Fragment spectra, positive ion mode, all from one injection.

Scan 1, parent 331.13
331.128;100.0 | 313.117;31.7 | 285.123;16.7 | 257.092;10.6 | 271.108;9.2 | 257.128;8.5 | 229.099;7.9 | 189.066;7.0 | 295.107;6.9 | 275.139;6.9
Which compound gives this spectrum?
No annotation. RT 5.0 min.

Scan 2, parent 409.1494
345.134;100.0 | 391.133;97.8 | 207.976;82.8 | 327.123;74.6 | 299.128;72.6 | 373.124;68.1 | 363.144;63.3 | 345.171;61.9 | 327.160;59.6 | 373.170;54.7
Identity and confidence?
Likely calcium adduct ion: CaC14H29N2O9+. RT 5.0 min.

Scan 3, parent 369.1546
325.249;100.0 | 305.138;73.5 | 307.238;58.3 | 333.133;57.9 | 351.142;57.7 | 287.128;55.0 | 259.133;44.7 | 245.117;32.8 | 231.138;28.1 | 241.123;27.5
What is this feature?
No annotation. RT 5.2 min.

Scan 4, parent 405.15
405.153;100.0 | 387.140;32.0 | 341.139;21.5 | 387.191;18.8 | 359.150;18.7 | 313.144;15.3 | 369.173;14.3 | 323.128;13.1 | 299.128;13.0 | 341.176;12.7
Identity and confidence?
Reads as metal adduct ion. RT 5.2 min.

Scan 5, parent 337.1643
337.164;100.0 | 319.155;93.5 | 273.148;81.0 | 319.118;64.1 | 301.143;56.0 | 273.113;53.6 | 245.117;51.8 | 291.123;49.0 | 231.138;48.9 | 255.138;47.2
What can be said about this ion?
Unknown. RT 5.1 min.

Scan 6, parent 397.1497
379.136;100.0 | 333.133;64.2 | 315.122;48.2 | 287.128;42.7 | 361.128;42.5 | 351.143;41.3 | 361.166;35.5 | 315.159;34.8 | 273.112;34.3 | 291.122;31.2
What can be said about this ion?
Not annotated. RT 5.1 min.

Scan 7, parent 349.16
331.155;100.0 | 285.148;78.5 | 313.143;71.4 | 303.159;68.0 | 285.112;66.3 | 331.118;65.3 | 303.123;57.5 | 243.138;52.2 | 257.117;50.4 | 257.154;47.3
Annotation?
Not annotated. RT 5.0 min.

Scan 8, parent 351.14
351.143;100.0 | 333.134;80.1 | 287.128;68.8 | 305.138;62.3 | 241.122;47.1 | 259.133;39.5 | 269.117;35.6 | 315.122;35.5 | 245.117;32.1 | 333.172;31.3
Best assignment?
Likely calcium adduct ion: CaC18H28O2Cl+. RT 5.0 min.

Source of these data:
Source given for the study: environmental samples
Acquired on: Q Exactive
Run details: material: seawater dissolved organic matter; method: C18 reverse phase, positive ESI, Q Exactive; extract: PPL solid-phase extraction, methanol elution
Study: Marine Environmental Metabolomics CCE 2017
